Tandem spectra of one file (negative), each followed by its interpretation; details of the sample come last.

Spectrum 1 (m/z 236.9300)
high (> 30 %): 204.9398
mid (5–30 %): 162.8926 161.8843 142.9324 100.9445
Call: Reads as inorganic or metal-containing ion. (p = 0.80). tR 35.8 min. Collision energy 21.5.

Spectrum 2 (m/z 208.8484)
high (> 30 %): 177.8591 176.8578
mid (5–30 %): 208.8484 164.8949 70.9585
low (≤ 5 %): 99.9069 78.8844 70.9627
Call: Reads as inorganic or metal-containing ion. (p = 0.80). tR 35.8 min. Collision energy 21.5.

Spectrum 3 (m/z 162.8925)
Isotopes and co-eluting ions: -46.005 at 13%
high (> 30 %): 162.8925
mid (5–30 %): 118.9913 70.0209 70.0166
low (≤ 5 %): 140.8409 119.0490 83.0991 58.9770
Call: Reads as inorganic or metal-containing ion. A better scan would help confirm this. (p = 0.78). tR 35.8 min. Collision energy 21.5.

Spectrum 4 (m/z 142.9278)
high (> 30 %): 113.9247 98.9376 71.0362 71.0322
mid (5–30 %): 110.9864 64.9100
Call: Reads as inorganic or metal-containing ion. A better scan would help confirm this. (p = 0.78) The spectrum may be mixed. tR 35.8 min. Collision energy 21.5.

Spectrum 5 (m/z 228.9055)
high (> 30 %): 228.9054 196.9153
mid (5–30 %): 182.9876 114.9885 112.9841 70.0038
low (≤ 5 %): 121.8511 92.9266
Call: Reads as inorganic or metal-containing ion. (p = 0.80). tR 35.8 min. Collision energy 21.5.

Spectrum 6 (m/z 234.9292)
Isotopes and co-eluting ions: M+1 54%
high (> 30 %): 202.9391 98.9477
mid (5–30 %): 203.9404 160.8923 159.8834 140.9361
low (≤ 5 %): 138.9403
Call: Reads as inorganic or metal-containing ion. (p = 0.80). tR 35.8 min. Collision energy 21.5.

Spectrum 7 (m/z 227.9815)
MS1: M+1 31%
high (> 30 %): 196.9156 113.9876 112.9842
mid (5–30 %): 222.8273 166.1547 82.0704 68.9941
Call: Reads as inorganic or metal-containing ion. (p = 0.80). tR 35.8 min. Collision energy 21.5.

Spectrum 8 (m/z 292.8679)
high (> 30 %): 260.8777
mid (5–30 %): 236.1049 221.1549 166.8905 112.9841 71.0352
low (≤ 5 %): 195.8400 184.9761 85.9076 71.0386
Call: Reads as inorganic or metal-containing ion. (p = 0.80) The spectrum may be mixed. tR 35.8 min. Collision energy 21.5.

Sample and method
Organism or sample type: Solanum lycopersicum
Acquired on: Thermo Q Exactive Plus Orbitrap
Treatment: control (no waterlogging)
Extract: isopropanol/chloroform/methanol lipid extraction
Strain: Moneymaker
Material: roots
Method: C30 reversed phase, negative mode
Data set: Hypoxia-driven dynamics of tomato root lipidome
